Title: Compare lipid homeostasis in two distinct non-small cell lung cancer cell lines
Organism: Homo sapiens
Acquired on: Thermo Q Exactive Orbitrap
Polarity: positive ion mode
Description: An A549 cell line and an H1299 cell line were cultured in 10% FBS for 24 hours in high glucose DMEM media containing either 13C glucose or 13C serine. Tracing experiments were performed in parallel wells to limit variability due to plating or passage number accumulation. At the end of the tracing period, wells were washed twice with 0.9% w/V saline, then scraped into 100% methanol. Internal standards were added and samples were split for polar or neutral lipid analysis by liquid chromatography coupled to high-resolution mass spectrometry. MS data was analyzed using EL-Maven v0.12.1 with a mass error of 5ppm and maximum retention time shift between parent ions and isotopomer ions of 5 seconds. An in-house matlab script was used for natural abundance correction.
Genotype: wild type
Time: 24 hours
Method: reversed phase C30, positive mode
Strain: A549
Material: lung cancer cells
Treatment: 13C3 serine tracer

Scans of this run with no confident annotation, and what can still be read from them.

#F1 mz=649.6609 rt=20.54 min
mass=55.0545; height=3.48
mass=83.0856; height=5.11; label=C6H11+
mass=91.9978; height=4.23
mass=95.0853; height=2.42
mass=97.1011; height=2.06
mass=100.1120; height=65.92; label=C6H14N+
mass=117.1384; height=16.26; label=C6H17N2+
mass=178.2238; height=2.19
mass=252.2687; height=5.64; label=C17H34N+
mass=264.2687; height=28.17; label=C18H34N+
mass=265.2717; height=50.34
mass=282.2709; height=5.95
mass=283.2809; height=8.56
mass=366.3731; height=24.39; label=C24H48NO+
mass=367.8849; height=2.59
mass=383.3989; height=100.00; label=C24H51N2O+
mass=477.0959; height=2.35
mass=649.6646; height=15.08; label=C42H85N2O2+ (precursor)
Annotation: [M+H]+ of C42H84N2O2; a weak lead is N-[6-(octadecanoylamino)hexyl]octadecanamide, CCCCCCCCCCCCCCCCCC(=O)NCCCCCCNC(=O)CCCCCCCCCCCCCCCCC or something close to it. Likely class: Fatty Acyls. Confidence 0.51.
Possible structures for C42H84N2O2 [M+H]+ (probability): N-[6-(octadecanoylamino)hexyl]octadecanamide, CCCCCCCCCCCCCCCCCC(=O)NCCCCCCNC(=O)CCCCCCCCCCCCCCCCC 0.40; not listed 0.60

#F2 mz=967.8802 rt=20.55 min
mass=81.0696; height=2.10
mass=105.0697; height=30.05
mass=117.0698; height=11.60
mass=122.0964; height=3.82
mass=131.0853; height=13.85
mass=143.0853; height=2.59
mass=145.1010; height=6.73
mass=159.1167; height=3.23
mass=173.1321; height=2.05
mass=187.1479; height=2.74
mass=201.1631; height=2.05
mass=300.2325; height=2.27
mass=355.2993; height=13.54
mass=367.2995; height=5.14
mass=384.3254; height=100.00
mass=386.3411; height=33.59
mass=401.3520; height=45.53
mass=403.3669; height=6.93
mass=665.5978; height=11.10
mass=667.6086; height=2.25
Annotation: Low-mass fragments fit 145.1010 C11H13+, 131.0853 C10H11+, 117.0698 C9H9+, 105.0697 C8H9+.

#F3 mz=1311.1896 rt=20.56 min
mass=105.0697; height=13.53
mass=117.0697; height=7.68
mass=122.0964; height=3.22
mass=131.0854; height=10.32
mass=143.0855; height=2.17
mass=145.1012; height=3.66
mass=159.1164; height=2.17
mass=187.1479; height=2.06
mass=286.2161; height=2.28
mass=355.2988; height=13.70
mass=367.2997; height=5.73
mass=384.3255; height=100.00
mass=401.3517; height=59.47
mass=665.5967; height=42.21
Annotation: Low-mass fragments fit 131.0854 C10H11+, 117.0697 C9H9+, 105.0697 C8H9+.

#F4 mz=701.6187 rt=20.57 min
mass=105.0699; height=16.88; label=C8H9+
mass=117.0698; height=9.13; label=C9H9+
mass=122.0964; height=2.64
mass=131.0854; height=12.74; label=C10H11+
mass=143.0861; height=2.45
mass=145.1011; height=3.22
mass=159.1169; height=2.47
mass=201.1638; height=2.40
mass=215.1795; height=2.37
mass=286.2158; height=2.14
mass=355.2998; height=10.29; label=C25H39O+
mass=367.2982; height=5.22; label=C26H39O+
mass=384.3257; height=100.00; label=C26H42NO+
mass=401.3521; height=51.32; label=C26H45N2O+
mass=665.5948; height=8.75; label=C44H77N2O2+ (2 H2O lost)
Annotation: [M+H]+ of C44H80N2O4; a weak lead is CCCCCCC(O)CCCCCCCCCCC(=O)NCc1cccc(CNC(=O)CCCCCCCCCCC(O)CCCCCC)c1 or something close to it. Likely class: Fatty Acyls. Confidence 0.54.
Possible structures for C44H80N2O4 [M+H]+ (probability): CCCCCCC(O)CCCCCCCCCCC(=O)NCc1cccc(CNC(=O)CCCCCCCCCCC(O)CCCCCC)c1 0.54; not listed 0.46

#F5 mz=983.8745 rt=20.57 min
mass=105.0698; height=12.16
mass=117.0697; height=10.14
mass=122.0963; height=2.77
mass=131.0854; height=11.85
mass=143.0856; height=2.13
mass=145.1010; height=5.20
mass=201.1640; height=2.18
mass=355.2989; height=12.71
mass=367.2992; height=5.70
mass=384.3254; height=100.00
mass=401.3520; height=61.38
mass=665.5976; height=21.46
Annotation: Low-mass fragments fit 145.1010 C11H13+, 131.0854 C10H11+, 117.0697 C9H9+, 105.0698 C8H9+.

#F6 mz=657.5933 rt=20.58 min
mass=105.0698; height=54.93; label=C8H9+
mass=117.0700; height=8.11; label=C9H9+
mass=122.0962; height=7.04; label=C8H12N+
mass=131.0856; height=13.33; label=C10H11+
mass=145.1007; height=4.25; label=C11H13+
mass=159.1169; height=2.67
mass=187.1479; height=2.40
mass=266.2471; height=2.07
mass=355.2982; height=7.51; label=C25H39O+
mass=358.3100; height=100.00; label=C24H40NO+
mass=367.2977; height=3.21
mass=375.3358; height=17.04; label=C24H43N2O+
mass=384.3256; height=53.47; label=C26H42NO+
mass=401.3520; height=15.33; label=C26H45N2O+
mass=639.5790; height=2.76
Annotation: Ion formula probably C42H77N2O3+. Confidence 0.65.

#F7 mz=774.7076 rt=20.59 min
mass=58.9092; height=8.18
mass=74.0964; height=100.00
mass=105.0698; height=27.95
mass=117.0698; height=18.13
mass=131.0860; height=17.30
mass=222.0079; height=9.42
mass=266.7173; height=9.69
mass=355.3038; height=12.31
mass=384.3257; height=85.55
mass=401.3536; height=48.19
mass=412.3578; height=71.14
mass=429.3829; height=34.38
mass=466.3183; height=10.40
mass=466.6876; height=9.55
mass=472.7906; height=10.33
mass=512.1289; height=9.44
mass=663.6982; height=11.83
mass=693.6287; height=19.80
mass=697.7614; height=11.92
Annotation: Low-mass fragments fit 131.0860 C10H11+, 117.0698 C9H9+, 105.0698 C8H9+, 74.0964 C4H12N+.

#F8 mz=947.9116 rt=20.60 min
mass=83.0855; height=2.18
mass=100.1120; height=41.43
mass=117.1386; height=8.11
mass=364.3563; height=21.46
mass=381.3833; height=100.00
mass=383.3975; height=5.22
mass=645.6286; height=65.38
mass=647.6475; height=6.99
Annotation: Low-mass fragments fit 117.1386 C6H17N2+, 100.1120 C6H14N+.
